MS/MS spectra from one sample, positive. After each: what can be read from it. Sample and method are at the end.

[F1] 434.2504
# above 50% of base peak
126.0551 [C6H8NO2+] 231.1701 [C11H23N2O3+]
# 20-50%
72.0810 [C4H10N+] 84.0444 [C4H6NO+] 86.0965 [C5H12N+]
# 5-20%
127.0586 132.1020 [C6H14NO2+] 204.0867 [C8H14NO5+] 232.1736
# below 5%
70.0654 [C4H8N+] 185.1648 [C10H21N2O+]
Result: Likely formula C19H35N3O8 ([M+H]+, ion C19H36N3O8+). (p = 0.88). Elutes at 155 s.

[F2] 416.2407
# above 50% of base peak
72.0810 [C4H10N+] 86.0964 [C5H12N+] 126.0551 [C6H8NO2+]
# 20-50%
70.0653 [C4H8N+] 84.0445 [C4H6NO+] 231.1702 [C11H23N2O3+]
# 5-20%
84.0816 [C5H10N+] 116.0705 [C5H10NO2+] 120.0810 [C8H10N+] 126.0221 132.1020 [C6H14NO2+] 185.1678 232.1772 272.1757 [C16H22N3O+]
Result: Ion formula probably C19H34N3O7+. Another ion of the same compound would help confirm this. (p = 0.61). Elutes at 156 s.

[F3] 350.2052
# above 50% of base peak
86.0965 [C5H12N+] 120.0809 [C8H10N+] 157.1335 [C8H17N2O+]
# 20-50%
185.1318 [C14H17+]
# 5-20%
70.0654 [C4H8N+] 95.0866 [C7H11+] 123.0457 145.1032 158.1373 166.0863 [C9H12NO2+] 188.0708 [C11H10NO2+] 259.1368 269.1899 [C17H23N3+•] 287.1992
Result: Likely formula C18H27N3O4 ([M+H]+, ion C18H28N3O4+). (p = 0.96). Elutes at 156 s.
Candidates for C18H27N3O4 [M+H]+, with the chance of each: Ala-Ile-Phe, CCC(C)C(NC(=O)C(C)N)C(=O)NC(Cc1ccccc1)C(=O)O (0.08) | Leu-Ala-Phe, CC(C)CC(N)C(=O)NC(C)C(=O)NC(Cc1ccccc1)C(=O)O (0.05) | other (0.87)

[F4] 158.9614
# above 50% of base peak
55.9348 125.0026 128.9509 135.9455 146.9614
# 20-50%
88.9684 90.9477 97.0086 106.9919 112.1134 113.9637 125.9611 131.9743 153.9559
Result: Reads as inorganic or metal-containing ion. (p = 0.80). Elutes at 157 s.

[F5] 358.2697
# above 50% of base peak
86.0965 [C5H12N+]
# 20-50%
199.1807 [C11H23N2O+]
# 5-20%
70.0654 [C4H8N+] 72.0810 [C4H10N+] 137.0599 [C8H9O2+] 200.1841 227.1752 [C12H23N2O2+]
# below 5%
87.0997 245.1864 [C12H25N2O3+]
Result: Likely formula C18H35N3O4 ([M+H]+, ion C18H36N3O4+). (p = 0.96). Elutes at 157 s.
Candidates for C18H35N3O4 [M+H]+, with the chance of each: Leu-leu-leu, CC(C)CC(N)C(=O)NC(CC(C)C)C(=O)NC(CC(C)C)C(=O)O (0.15) | Ile-Ile-Ile, CCC(C)C(N)C(=O)NC(C(=O)NC(C(=O)O)C(C)CC)C(C)CC (0.04) | other (0.81)

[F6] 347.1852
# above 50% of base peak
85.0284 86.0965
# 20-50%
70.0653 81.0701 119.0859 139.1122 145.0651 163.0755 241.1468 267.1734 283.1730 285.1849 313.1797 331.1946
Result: By mass alone: 139.1122 C9H15O+, 119.0859 C9H11+, 86.0965 C5H12N+, 85.0284 C4H5O2+, 81.0701 C6H9+, 70.0653 C4H8N+. Often a marker: 86.0965 (leucine or isoleucine immonium), 70.0653 (proline immonium); isomers are possible. Elutes at 157 s.

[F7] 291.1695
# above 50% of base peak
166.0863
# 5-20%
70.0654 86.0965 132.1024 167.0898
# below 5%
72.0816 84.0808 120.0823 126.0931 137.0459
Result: Tentative formulas, best first: C16H23N2O3+, score 0.32. By mass alone: 132.1024 C6H14NO2+, 86.0965 C5H12N+, 70.0654 C4H8N+. Often a marker: 86.0965 (leucine or isoleucine immonium); isomers are possible. Elutes at 158 s.

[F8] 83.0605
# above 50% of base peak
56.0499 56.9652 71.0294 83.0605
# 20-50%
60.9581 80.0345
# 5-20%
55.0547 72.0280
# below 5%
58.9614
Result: The ion is C4H7N2+. A better scan would help confirm this. Some main peaks are unassigned, so the spectrum may be mixed. Elutes at 158 s.

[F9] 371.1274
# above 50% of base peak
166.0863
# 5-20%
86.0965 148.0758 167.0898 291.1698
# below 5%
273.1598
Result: Tentative formulas, best first: C16H23N2O6S+, score 0.36. Losses from the precursor: SO3 to 291.1698. By mass alone: 86.0965 C5H12N+. Elutes at 158 s.

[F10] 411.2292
# above 50% of base peak
138.0915 [C8H12NO+] 180.1019 [C10H14NO2+] 274.1432 [C16H20NO3+]
# 20-50%
168.1019 [C9H14NO2+]
# 5-20%
70.0654 [C4H8N+] 86.0964 [C5H12N+] 107.0491 [C7H7O+] 108.0808 [C7H10N+] 120.0809 [C8H10N+] 181.1055 275.1465 305.1859 [C17H25N2O3+]
# below 5%
72.0811 [C4H10N+] 139.0953
Result: Likely formula C24H30N2O4 ([M+H]+, ion C24H31N2O4+). A better scan would help confirm this. (p = 0.78). Elutes at 159 s.

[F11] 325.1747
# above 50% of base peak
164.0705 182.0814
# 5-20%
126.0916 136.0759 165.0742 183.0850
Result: Tentative formulas, best first: C16H25N2O5+, score 0.10. Elutes at 159 s.

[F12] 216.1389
# above 50% of base peak
201.1150 [C13H15NO+•] 216.1384 [precursor]
# 5-20%
56.9653 72.0810 [C4H10N+] 173.0829 188.1071 [C12H14NO+ (C2H4 lost)] 202.1184
# below 5%
155.0721 186.0944
Result: Likely formula C14H17NO ([M+H]+, ion C14H18NO+). (p = 0.89). Elutes at 160 s.
Candidates for C14H17NO [M+H]+, with the chance of each: 6-methoxy-4a-methyl-1,2,3,4-tetrahydrocarbazole, COc1ccc2c(c1)C1(C)CCCCC1=N2 (0.06) | 7-methoxy-9-methyl-1,2,3,4-tetrahydrocarbazole, COc1ccc2c3c(n(C)c2c1)CCCC3 (0.05) | 8-methoxy-5-methyl-2,3,4,9-tetrahydro-1H-carbazole, COc1ccc(C)c2c3c([nH]c12)CCCC3 (0.05) | COc1cc2c3c(c1)c(C)c(C)n3CCC2 (0.04) | 8-methoxy-9-methyl-1,2,3,4-tetrahydrocarbazole, COc1cccc2c3c(n(C)c12)CCCC3 (0.04) | other (0.76)

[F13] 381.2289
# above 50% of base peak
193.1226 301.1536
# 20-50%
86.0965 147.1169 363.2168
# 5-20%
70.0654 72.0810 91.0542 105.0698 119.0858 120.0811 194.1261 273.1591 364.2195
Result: By mass alone: 147.1169 C11H15+, 120.0811 C8H10N+, 119.0858 C9H11+, 105.0698 C8H9+, 91.0542 C7H7+, 86.0965 C5H12N+, 72.0810 C4H10N+, 70.0654 C4H8N+. Often a marker: 86.0965 (leucine or isoleucine immonium); isomers are possible. Elutes at 160 s.

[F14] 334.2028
# above 50% of base peak
298.1793 [C19H24NO2+ (2 H2O lost)] 334.2016 [precursor]
# 20-50%
86.0966 [C5H12N+] 126.0916 [C7H12NO+] 180.1020 [C10H14NO2+] 316.1914 [C19H26NO3+ (H2O lost)]
# 5-20%
70.0660 [C4H8N+] 72.0817 [C4H10N+] 81.0700 [C6H9+] 105.0699 [C8H9+] 120.0811 [C8H10N+] 252.1795 270.1906 299.1877 [C19H25NO2+•]
Result: Ion formula probably C19H28NO4+. A better scan would help confirm this. (p = 0.64). Elutes at 161 s.

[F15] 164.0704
# above 50% of base peak
120.0809 [C8H10N+ (CO2 lost)] 136.0760 [C8H10NO+ (CO lost)]
# 20-50%
139.9843 164.0727
# 5-20%
69.0344 [C4H5O+ (C5H5NO lost)] 91.0552 [C7H7+ (C2H3NO2 lost)] 116.9678 122.0727 137.0799 140.9842 141.9809 142.9689 148.0890
# below 5%
83.0610
Result: Tentatively Tyrosine, NC(Cc1ccc(O)cc1)C(=O)O or a related isomer (C9H11NO3, [M+H-H2O]+). (p = 0.56). Elutes at 161 s.
Candidates for C9H11NO3 [M+H-H2O]+, with the chance of each: Tyrosine, NC(Cc1ccc(O)cc1)C(=O)O (0.07) | 3-Hydroxyphenylalanine, NC(Cc1cccc(O)c1)C(=O)O (0.03) | other (0.90)

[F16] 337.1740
# above 50% of base peak
164.0705 [C9H10NO2+] 182.0814 [C9H12NO3+]
# 5-20%
70.0660 [C4H8N+] 86.0973 [C5H12N+] 124.0757 [C7H10NO+] 136.0759 [C8H10NO+] 165.0741 183.0850
Result: Ion formula probably C17H25N2O5+. A better scan would help confirm this. (p = 0.74). Elutes at 162 s.

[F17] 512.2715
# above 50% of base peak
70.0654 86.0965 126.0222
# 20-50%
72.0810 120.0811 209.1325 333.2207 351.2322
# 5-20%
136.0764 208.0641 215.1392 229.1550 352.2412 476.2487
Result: Losses from the precursor: 2 H2O to 476.2487. By mass alone: 136.0764 C8H10NO+, 120.0811 C8H10N+, 86.0965 C5H12N+, 72.0810 C4H10N+, 70.0654 C4H8N+. Often a marker: 136.0764 (tyrosine immonium), 120.0811 (phenylalanine immonium), 86.0965 (leucine or isoleucine immonium); isomers are possible. Elutes at 162 s.

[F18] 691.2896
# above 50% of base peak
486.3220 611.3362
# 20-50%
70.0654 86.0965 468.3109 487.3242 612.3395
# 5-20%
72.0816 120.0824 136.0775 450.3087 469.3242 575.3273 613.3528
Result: Losses from the precursor: SO3 to 611.3362. By mass alone: 86.0965 C5H12N+, 72.0816 C4H10N+, 70.0654 C4H8N+. Often a marker: 86.0965 (leucine or isoleucine immonium), 70.0654 (proline immonium); isomers are possible. Elutes at 163 s.

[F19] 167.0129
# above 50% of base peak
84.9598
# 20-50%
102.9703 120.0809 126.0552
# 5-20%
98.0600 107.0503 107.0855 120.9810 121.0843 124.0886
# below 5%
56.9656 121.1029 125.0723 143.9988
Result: Likely calcium adduct ion: CaC5H7N2O2+. A better scan would help confirm this. (p = 0.84). Elutes at 163 s.

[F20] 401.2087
# above 50% of base peak
72.0810 [C4H10N+] 86.0965 [C5H12N+] 220.1335 [C13H18NO2+] 236.1280 [C13H18NO3+]
# 20-50%
70.0654 [C4H8N+] 120.0810 [C8H10N+] 207.1131 [C11H15N2O2+] 237.1634 [C18H21+] 253.1541 [C13H21N2O3+] 401.2092 [precursor]
# 5-20%
84.0444 [C4H6NO+] 116.0707 [C5H10NO2+] 149.0598 [C9H9O2+] 165.0550 [C9H9O3+]
Result: Likely formula C22H28N2O5 ([M+H]+, ion C22H29N2O5+). (p = 0.87). Elutes at 163 s.
Candidates for C22H28N2O5 [M+H]+, with the chance of each: O=C(CCc1ccc(O)cc1)NCCCCNC(=O)CCc1ccc(O)c(O)c1 (in silico) (0.22) | other (0.78)

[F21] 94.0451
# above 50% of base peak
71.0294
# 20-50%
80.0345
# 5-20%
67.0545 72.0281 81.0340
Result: No annotation. Elutes at 164 s.

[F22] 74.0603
# above 50% of base peak
56.0499 [C3H6N+ (H2O lost)] 74.0603 [precursor]
# 20-50%
57.0339 [C3H5O+ (NH3 lost)]
# 5-20%
58.0295 [C2H4NO+ (CH4 lost)] 59.5215 68.5272 71.0294
# below 5%
56.9656
Result: Likely formula C3H7NO ([M+H]+, ion C3H8NO+). (p = 0.99). Elutes at 164 s.
Candidates for C3H7NO [M+H]+, with the chance of each: Aminoacetone, CC(=O)CN (0.27) | Propanamide, CCC(N)=O (0.04) | 3-Aminopropanal, NCCC=O (0.03) | other (0.66)

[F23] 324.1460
# above 50% of base peak
202.0841
# 20-50%
86.0965 [C5H12N+] 126.0222 [C2H8NO3S+] 278.1461
# 5-20%
69.0707 [C5H9+] 70.0654 [C4H8N+] 72.0817 [C4H10N+] 81.0710 84.0817 [C5H10N+] 95.0866 [C7H11+] 120.0825 146.0600 [C9H8NO+] 164.0710 [C9H10NO2+] 182.0841 [C6H16NO3S+]
Result: Likely formula C13H25NO6S ([M+H]+, ion C13H26NO6S+). (p = 0.80). Elutes at 164 s.
Candidates for C13H25NO6S [M+H]+, with the chance of each: O=C(O)CCCCCCCCCC(=O)NCCS(=O)(=O)O (in silico) (0.14) | other (0.86)

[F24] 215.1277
# above 50% of base peak
133.1014 [C10H13+ (CH6O4 lost)] 151.1119 [C10H15O+ (CH2O2 + H2O lost)]
# 20-50%
91.0541 [C7H7+] 109.1026 215.1310
# 5-20%
67.0545 [C5H7+] 72.0817 81.0707 [C6H9+] 105.0699 [C8H9+] 107.0856 [C8H11+] 134.1064 152.1176 161.0961 [C11H13O+ (3 H2O lost)] 179.1069 [C11H15O2+ (2 H2O lost)]
Result: Tentatively the lipid FA 11:2;O2 (C11H18O4, [M+H]+). (p = 0.65). Elutes at 165 s.

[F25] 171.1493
# above 50% of base peak
72.0446 [C3H6NO+ (C6H13N lost)] 89.0709 [C3H9N2O+ (C6H10 lost)] 171.1491 [precursor]
# 20-50%
109.1012 [C8H13+ (CH6N2O lost)] 148.9771 150.0143
# 5-20%
55.0546 [C4H7+] 83.0857 [C6H11+ (C3H8N2O lost)] 122.0193 125.9624 130.9666
# below 5%
67.0550 [C5H7+] 72.0819 126.0929
Result: Tentatively 3-Cyclohexyl-1,1-dimethylurea, CN(C)C(=O)NC1CCCCC1 (C9H18N2O, [M+H]+). (p = 0.61). Elutes at 165 s.
Candidates for C9H18N2O [M+H]+, with the chance of each: 3-Cyclohexyl-1,1-dimethylurea, CN(C)C(=O)NC1CCCCC1 (0.61) | other (0.39)

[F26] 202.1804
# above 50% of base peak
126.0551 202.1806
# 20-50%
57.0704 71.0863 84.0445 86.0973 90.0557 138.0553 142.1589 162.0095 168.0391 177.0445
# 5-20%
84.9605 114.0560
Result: Likely formula C11H23NO2 ([M+H]+, ion C11H24NO2+). Elutes at 165 s.

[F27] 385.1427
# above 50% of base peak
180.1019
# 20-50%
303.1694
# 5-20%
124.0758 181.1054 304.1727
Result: Tentative formulas, best first: C17H25N2O6S+, score 0.23. Elutes at 165 s.

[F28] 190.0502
# above 50% of base peak
162.0549 [C9H8NO2+ (CO lost)] 190.0500 [precursor]
# 5-20%
163.0584
Result: Tentatively Kynurenic acid, O=C(O)c1cc(=O)c2ccccc2[nH]1 (C10H7NO3, [M+H]+). (p = 0.54). Elutes at 166 s.
Candidates for C10H7NO3 [M+H]+, with the chance of each: Kynurenic acid, O=C(O)c1cc(=O)c2ccccc2[nH]1 (0.54) | 8-hydroxy-2-quinolinecarboxylic acid, O=C(O)c1ccc2cccc(O)c2n1 (0.05) | other (0.41)

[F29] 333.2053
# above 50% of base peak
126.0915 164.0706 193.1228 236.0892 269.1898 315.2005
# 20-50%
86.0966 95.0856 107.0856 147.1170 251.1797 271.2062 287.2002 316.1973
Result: Losses from the precursor: CH2O2 to 287.2002, CH2O2 + H2O to 269.1898. By mass alone: 147.1170 C11H15+, 107.0856 C8H11+, 95.0856 C7H11+, 86.0966 C5H12N+. Often a marker: 86.0966 (leucine or isoleucine immonium); isomers are possible. Elutes at 166 s.

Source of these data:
Organism: Mus musculus
Instrument: Q-Exactive
Preparation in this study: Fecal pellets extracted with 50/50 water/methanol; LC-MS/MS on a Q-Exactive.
Treatment: room air control
Setting: On counter
Dose: 8 weeks
Latitude and longitude as deposited: 32.84 N, 117.26 W
Time: collection 16
Extract: 50/50 water/methanol
Genotype: LDLR knockout
Material: feces
Cage: 3
Medium: high-fat diet
Data set: Mouse Fecal Metabolites
